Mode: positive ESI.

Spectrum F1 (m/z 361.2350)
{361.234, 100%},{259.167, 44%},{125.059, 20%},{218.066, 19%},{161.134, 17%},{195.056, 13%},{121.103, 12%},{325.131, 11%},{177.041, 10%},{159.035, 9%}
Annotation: C20H34NaO4+; most likely C20H34O4 as [M+Na]+. No structure assigned. It comes off at 6.7 min.

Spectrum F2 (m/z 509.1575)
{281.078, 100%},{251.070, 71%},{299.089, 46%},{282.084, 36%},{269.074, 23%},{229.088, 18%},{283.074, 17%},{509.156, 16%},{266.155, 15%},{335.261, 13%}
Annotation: Tentative composition C29H26NaO7+. This scan alone may not settle the call. It comes off at 6.5 min.
Annotated peaks: 509.156 precursor; 281.078 C15H14NaO4+; 229.088 C14H13O3+

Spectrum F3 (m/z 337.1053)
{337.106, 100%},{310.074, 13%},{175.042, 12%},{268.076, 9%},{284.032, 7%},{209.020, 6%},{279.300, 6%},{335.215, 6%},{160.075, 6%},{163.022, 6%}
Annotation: Tentative composition C18H18NaO5+. This scan alone may not settle the call. It comes off at 6.6 min.

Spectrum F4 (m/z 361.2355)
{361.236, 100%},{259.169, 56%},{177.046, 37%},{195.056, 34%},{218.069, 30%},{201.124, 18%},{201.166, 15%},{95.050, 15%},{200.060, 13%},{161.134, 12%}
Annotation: Composition C20H34NaO4+; not identified further. This scan alone may not settle the call. It comes off at 6.7 min.

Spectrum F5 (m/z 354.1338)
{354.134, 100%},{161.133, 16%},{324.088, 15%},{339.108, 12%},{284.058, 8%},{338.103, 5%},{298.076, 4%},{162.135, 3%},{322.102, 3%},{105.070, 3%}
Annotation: Tentative composition C20H20NO5+. It comes off at 6.7 min.

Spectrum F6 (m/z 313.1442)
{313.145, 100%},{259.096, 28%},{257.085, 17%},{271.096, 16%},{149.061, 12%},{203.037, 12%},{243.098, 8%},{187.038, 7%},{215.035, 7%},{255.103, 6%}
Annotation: C19H21O4+; most likely C19H20O4 as [M+H]+. No structure assigned. It comes off at 6.9 min.
Annotated peaks: 313.145 precursor; 271.096 C16H15O4+ (loss of C3H6); 259.096 C15H15O4+ (loss of C4H6); 255.103 C16H15O3+ (loss of C3H6O); 215.035 C12H7O4+ (loss of C7H14); 187.038 C11H7O3+; 149.061 C9H9O2+

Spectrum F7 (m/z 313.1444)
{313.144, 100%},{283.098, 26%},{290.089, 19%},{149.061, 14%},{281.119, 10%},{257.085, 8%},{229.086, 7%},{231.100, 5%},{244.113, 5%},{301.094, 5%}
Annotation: Tentative composition C19H21O4+. It comes off at 6.7 min.
Annotated peaks: 313.144 precursor; 283.098 C17H15O4+ (loss of C2H6); 281.119 C18H17O3+ (loss of CH4O); 231.100 C14H15O3+ (loss of C5H6O); 229.086 C14H13O3+ (loss of C5H8O); 149.061 C9H9O2+

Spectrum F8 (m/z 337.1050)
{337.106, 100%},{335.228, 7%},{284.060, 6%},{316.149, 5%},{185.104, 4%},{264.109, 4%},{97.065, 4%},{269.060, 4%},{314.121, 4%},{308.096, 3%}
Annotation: Tentative composition C18H18NaO5+. This scan alone may not settle the call. It comes off at 6.6 min.

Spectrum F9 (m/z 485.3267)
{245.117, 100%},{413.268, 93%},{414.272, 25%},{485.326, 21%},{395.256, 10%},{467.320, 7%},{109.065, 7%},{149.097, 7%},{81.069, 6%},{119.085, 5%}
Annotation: C30H45O5+; most likely C30H44O5 as [M+H]+. No structure assigned. It comes off at 6.7 min.
Annotated peaks: 485.326 precursor; 467.320 C30H43O4+ (loss of H2O); 413.268 C26H37O4+ (loss of C4H8O); 395.256 C26H35O3+ (loss of C4H10O2); 245.117 C15H17O3+; 149.097 C10H13O+; 119.085 C9H11+; 109.065 C7H9O+; 81.069 C6H9+

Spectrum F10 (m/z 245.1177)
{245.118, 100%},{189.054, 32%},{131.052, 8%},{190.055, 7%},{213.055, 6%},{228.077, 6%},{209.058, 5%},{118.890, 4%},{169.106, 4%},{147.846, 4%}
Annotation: Tentatively Osthole, COc1ccc2ccc(=O)oc2c1CC=C(C)C or a related isomer (C15H16O3, [M+H]+). It comes off at 6.9 min.

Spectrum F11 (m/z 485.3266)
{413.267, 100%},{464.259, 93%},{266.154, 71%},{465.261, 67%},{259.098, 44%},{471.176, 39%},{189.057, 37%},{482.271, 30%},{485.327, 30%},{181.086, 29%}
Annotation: Tentative composition C30H45O5+. This scan alone may not settle the call. Some main peaks are unassigned, so the spectrum may be mixed. It comes off at 6.7 min.

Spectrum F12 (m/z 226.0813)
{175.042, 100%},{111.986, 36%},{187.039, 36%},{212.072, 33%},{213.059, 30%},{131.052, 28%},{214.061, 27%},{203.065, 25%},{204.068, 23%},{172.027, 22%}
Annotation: No formula scored well. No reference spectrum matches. It comes off at 6.8 min.

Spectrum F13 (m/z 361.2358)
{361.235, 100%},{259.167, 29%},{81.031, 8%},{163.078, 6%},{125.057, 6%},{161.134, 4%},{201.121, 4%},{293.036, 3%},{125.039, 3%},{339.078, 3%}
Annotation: Tentative composition C20H34NaO4+. This scan alone may not settle the call. It comes off at 6.5 min.
Annotated peaks: 361.235 precursor; 259.167 C15H24NaO2+; 161.134 C12H17+; 125.057 C5H10NaO2+; 81.031 C3H6NaO+

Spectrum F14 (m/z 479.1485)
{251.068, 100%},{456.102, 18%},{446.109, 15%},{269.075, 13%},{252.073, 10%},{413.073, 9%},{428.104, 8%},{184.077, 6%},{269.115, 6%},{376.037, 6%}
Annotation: Composition C28H24NaO6+; not identified further. This scan alone may not settle the call. It comes off at 6.6 min.
Annotated peaks: 251.068 C14H12NaO3+

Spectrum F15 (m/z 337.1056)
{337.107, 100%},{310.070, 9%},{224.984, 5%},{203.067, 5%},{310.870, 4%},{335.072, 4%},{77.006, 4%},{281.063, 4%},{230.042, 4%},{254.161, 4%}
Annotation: Tentative composition C18H18NaO5+. This scan alone may not settle the call. It comes off at 6.5 min.

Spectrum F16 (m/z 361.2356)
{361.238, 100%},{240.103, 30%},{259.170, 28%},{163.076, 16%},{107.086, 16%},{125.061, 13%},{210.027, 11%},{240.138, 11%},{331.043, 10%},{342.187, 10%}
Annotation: Tentative composition C20H34NaO4+. This scan alone may not settle the call. It comes off at 6.6 min.

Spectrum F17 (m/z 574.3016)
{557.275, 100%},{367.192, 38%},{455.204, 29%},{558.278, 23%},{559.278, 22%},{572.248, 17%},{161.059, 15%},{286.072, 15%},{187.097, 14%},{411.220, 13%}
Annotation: Neutral losses: NH3 to 557.275. No formula scored well. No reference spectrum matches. It comes off at 6.7 min.

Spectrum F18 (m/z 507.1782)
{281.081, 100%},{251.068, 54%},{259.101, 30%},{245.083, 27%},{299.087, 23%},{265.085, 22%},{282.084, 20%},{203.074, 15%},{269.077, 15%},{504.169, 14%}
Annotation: C30H28NaO6+; most likely C30H28O6 as [M+Na]+. No structure assigned. This scan alone may not settle the call. It comes off at 6.5 min.
Annotated peaks: 299.087 C15H16NaO5+; 269.077 C14H14NaO4+; 251.068 C14H12NaO3+; 245.083 C14H13O4+

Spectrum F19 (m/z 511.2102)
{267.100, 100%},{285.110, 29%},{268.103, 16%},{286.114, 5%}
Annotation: Tentative composition C30H32NaO6+. It comes off at 6.6 min.

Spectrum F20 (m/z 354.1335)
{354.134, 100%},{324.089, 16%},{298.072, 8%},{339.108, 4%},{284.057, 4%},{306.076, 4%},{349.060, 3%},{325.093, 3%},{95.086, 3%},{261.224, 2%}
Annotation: Tentative composition C20H20NO5+. It comes off at 6.9 min.
Annotated peaks: 354.134 precursor; 324.089 C18H14NO5+ (loss of C2H6); 306.076 C18H12NO4+ (loss of C2H8O); 298.072 C16H12NO5+ (loss of C4H8); 284.057 C15H10NO5+ (loss of C5H10); 95.086 C7H11+

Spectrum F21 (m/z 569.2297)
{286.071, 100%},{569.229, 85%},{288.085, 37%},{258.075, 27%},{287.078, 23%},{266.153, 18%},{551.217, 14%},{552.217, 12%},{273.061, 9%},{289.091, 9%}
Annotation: Neutral losses: H2O to 551.217. Formula candidates: C33H33N2O7+, score 0.13. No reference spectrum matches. It comes off at 6.6 min.

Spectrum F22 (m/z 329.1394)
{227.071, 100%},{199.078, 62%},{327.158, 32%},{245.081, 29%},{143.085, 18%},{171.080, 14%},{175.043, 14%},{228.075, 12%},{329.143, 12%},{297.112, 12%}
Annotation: Tentative composition C19H21O5+. This scan alone may not settle the call. It comes off at 6.6 min.
Annotated peaks: 329.143 precursor; 297.112 C18H17O4+ (loss of CH4O); 245.081 C14H13O4+ (loss of C5H8O); 227.071 C14H11O3+; 171.080 C12H11O+; 143.085 C11H11+

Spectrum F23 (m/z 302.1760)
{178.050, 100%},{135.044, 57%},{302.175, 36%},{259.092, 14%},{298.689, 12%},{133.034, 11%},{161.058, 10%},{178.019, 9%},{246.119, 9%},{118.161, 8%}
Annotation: Tentative composition C18H24NO3+. It comes off at 6.7 min.
Annotated peaks: 302.175 precursor; 178.050 C9H8NO3+; 135.044 C8H7O2+

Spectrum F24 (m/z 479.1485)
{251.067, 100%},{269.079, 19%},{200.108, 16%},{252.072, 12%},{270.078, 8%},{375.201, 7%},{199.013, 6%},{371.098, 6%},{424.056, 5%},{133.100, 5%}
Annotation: Composition C28H24NaO6+; not identified further. This scan alone may not settle the call. It comes off at 6.9 min.
Annotated peaks: 269.079 C14H14NaO4+; 251.067 C14H12NaO3+

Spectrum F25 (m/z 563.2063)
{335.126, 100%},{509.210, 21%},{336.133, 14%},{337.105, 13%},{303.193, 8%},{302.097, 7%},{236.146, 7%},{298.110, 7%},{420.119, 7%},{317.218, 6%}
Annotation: C33H32NaO7+; most likely C33H32O7 as [M+Na]+. No structure assigned. This scan alone may not settle the call. It comes off at 6.8 min.

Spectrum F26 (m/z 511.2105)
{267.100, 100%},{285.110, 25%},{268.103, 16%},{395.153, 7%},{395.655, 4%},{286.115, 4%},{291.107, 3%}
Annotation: Tentative composition C30H32NaO6+. It comes off at 6.7 min.
Annotated peaks: 395.153 C23H23O6+

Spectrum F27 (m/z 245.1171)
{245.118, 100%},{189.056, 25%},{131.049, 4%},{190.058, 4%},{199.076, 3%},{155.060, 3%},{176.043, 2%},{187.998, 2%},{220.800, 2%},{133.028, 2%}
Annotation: Tentatively Osthole, COc1ccc2ccc(=O)oc2c1CC=C(C)C or a related isomer (C15H16O3, [M+H]+). Class: Coumarins and derivatives. It comes off at 6.8 min.
Candidates for C15H16O3 [M+H]+, with the chance of each: Osthole, COc1ccc2ccc(=O)oc2c1CC=C(C)C, p=43%; 2-methoxy-8-(3-methylbut-2-enyl)chromen-4-one, COc1cc(=O)c2cccc(CC=C(C)C)c2o1, p=3%; not listed, p=54%
Annotated peaks: 245.118 precursor; 199.076 C13H11O2+ (loss of C2H6O); 189.056 C11H9O3+ (loss of C4H8); 133.028 C8H5O2+; 131.049 C9H7O+

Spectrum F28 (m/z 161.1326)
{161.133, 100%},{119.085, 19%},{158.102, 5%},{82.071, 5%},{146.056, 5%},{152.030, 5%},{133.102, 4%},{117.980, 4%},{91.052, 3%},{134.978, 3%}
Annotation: Tentative composition C12H17+. It comes off at 6.7 min.

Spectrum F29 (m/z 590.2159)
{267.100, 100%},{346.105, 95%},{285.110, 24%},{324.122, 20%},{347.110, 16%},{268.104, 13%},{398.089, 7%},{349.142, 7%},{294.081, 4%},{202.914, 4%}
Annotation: Tentative composition C34H33NNaO7+. It comes off at 6.6 min.
Annotated peaks: 285.110 C15H18NaO4+

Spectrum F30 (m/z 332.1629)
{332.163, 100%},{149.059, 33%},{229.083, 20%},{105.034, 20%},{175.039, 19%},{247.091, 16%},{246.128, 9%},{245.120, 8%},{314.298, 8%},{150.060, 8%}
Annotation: Composition C20H23NNaO2+; not identified further. This ion alone may not settle the call. It comes off at 6.6 min.

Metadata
Sample origin: Citrus sinensis
Instrument: maXis 4G
Preparation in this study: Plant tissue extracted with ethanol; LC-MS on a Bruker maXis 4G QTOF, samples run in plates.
Material: Roots
Genotype: rootstock: Swingle
Strain: Valencia
Health: Unclassified
Hlb disease rating: 2
Title: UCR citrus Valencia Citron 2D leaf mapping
